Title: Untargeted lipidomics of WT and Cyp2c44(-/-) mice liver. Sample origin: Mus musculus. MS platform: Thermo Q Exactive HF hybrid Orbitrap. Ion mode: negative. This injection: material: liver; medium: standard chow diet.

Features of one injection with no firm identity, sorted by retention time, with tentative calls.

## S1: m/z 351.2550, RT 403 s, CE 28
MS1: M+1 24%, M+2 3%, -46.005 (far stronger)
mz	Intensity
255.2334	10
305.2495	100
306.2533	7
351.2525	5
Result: Best ion formula, uncertain: C21H35O4-. (p = 0.76)

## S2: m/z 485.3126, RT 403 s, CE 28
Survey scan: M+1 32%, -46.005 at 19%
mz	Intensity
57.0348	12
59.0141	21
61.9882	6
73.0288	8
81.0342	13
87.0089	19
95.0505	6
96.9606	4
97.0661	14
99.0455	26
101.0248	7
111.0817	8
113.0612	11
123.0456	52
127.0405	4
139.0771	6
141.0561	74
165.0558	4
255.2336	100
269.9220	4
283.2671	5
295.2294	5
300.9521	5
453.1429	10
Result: Best ion formula, uncertain: C26H45O8-. (p = 0.51)

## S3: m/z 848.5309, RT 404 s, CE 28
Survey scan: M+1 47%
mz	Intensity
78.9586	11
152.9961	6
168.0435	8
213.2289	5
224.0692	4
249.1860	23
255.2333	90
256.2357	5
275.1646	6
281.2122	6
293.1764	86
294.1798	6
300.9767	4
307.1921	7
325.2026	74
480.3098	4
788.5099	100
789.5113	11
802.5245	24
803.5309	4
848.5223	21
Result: Best ion formula, uncertain: C43H79NO13P-. (p = 0.77)

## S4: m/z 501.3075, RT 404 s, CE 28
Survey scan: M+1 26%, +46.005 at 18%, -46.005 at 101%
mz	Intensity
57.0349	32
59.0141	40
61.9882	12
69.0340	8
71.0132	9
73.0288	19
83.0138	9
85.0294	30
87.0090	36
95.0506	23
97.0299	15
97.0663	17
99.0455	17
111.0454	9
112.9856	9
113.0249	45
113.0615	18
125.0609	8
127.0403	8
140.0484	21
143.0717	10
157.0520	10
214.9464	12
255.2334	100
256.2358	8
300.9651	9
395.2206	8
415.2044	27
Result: Best ion formula, uncertain: C26H45O9-. A better scan would help confirm this. (p = 0.76)

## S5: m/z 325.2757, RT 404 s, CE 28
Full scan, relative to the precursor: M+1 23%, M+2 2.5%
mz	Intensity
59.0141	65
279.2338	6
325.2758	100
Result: A weak lead: FA 20:1;O, C20H38O3, [M-H]-. (p = 0.50)

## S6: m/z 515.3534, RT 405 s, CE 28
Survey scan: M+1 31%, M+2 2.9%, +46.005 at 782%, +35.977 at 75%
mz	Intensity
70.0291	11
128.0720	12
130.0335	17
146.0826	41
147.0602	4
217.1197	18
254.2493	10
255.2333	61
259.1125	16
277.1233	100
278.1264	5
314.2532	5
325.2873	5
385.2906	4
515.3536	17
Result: C27H51N2O5S-; most likely C27H52N2O5S as [M-H]-. No structure assigned. (p = 0.86).
Possible structures for C27H52N2O5S [M-H]- (probability): CCCCCCCCCCCCCCCC(=O)SCCNC(=O)CCNC(=O)C(O)C(C)(C)CO (in silico) 15% | CCCCCCCCCCCCCCCC(=O)OC(C(=O)NCCC(=O)NCCS)C(C)(C)CO (in silico) 6% | none of these 79%

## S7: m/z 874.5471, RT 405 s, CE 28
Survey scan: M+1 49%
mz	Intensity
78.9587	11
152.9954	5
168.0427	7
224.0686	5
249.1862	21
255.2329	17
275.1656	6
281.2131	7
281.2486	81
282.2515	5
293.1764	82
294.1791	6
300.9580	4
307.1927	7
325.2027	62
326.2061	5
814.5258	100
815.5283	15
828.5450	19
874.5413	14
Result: [M+HCOO]- of C44H80NO11P; a weak lead is CCCCCCC=CCCCCCCCCCC(=O)OC(COC(=O)CC=CCC1C(O)CC(O)C1C=CC(O)CCCCC)COP(=O)([O-])OCC[N+](C)(C)C or something close to it. (p = 0.50).
Possible structures for C44H80NO11P [M+HCOO]- (probability): CCCCCCC=CCCCCCCCCCC(=O)OCC(COP(=O)([O-])OCC[N+](C)(C)C)OC(=O)CC=CCC1C(O)CC(O)C1C=CC(O)CCCCC 16% | CCCCCCC=CCCCCCCCCCC(=O)OC(COC(=O)CC=CCC1C(O)CC(O)C1C=CC(O)CCCCC)COP(=O)([O-])OCC[N+](C)(C)C 4% | none of these 80%

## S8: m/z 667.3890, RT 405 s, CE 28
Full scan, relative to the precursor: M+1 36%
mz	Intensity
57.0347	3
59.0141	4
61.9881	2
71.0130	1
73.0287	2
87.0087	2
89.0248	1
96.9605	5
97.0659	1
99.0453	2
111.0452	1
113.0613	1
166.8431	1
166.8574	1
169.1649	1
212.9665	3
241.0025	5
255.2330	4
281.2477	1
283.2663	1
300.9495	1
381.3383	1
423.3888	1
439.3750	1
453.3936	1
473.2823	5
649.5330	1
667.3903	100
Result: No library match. Formula: undetermined. Low-mass fragments fit 99.0453 C5H7O2-, 97.0659 C6H9O-, 87.0087 C3H3O3-, 59.0141 C2H3O2-, 57.0347 C3H5O-.

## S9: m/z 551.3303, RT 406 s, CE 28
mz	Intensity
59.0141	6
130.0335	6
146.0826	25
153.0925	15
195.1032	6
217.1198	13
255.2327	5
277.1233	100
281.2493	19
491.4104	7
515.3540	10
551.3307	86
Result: C27H52ClN2O5S-; most likely C27H52N2O5S as [M+Cl]-. No structure assigned. (p = 0.76) The spectrum may be mixed.
Possible structures for C27H52N2O5S [M+Cl]- (probability): CCCCCCCCCCCCCCCC(=O)SCCNC(=O)CCNC(=O)C(O)C(C)(C)CO (in silico) 21% | none of these 79%

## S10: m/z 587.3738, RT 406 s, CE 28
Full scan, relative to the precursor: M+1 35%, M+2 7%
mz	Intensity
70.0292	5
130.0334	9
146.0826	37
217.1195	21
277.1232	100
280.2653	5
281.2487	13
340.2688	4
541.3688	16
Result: Best ion formula, uncertain: C30H55N2O7S-. (p = 0.78)

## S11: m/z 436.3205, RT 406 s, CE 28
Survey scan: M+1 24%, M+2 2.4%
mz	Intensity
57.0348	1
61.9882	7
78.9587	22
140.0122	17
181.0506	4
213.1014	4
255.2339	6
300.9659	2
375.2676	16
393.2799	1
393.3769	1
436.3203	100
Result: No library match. Candidate ion formulas, none certain: C22H47NO5P- (score 0.53, explains 77%). Low-mass fragments fit 57.0348 C3H5O-.

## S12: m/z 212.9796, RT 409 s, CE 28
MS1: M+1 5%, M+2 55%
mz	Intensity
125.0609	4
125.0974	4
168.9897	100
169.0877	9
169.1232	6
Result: [M-H]- of C4HF7O2; probably PFBA, O=C(O)C(F)(F)C(F)(F)C(F)(F)F or a near isomer. Likely class: Alkyl halides. (p = 0.85).
Possible structures for C4HF7O2 [M-H]- (probability): PFBA, O=C(O)C(F)(F)C(F)(F)C(F)(F)F 49% | none of these 51%

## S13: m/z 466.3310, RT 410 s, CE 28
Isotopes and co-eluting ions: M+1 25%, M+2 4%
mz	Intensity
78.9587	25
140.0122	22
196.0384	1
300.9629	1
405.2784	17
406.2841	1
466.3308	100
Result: A weak lead: LPE O-18:0, C23H50NO6P, [M-H]-. (p = 0.66)

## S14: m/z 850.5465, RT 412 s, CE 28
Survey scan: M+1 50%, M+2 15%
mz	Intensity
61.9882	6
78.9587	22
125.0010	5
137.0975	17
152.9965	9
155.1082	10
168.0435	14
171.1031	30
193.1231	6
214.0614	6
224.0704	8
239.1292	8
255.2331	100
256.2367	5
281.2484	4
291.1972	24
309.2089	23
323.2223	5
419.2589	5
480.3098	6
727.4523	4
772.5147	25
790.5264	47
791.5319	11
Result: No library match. Formula: undetermined. Precursor loses C2H4O2 to 790.5264. Low-mass fragments fit 171.1031 C9H15O3-, 155.1082 C9H15O2-, 137.0975 C9H13O-.

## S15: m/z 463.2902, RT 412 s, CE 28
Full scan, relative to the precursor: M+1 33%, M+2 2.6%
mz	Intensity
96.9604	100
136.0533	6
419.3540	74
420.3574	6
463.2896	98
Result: Best ion formula, uncertain: C27H43O4S-. (p = 0.50).
Possible structures for C27H44O4S [M-H]- (probability): cholesta-5,7-dien-3beta-ol 3-sulfate, CC(C)CCCC(C)C1CCC2C3=CC=C4CC(OS(=O)(=O)O)CCC4(C)C3CCC21C 30% | Vitamin D3 sulfoconjugate, C=C1CCC(OS(=O)(=O)O)CC1=CC=C1CCCC2(C)C1CCC2C(C)CCCC(C)C 7% | none of these 63%
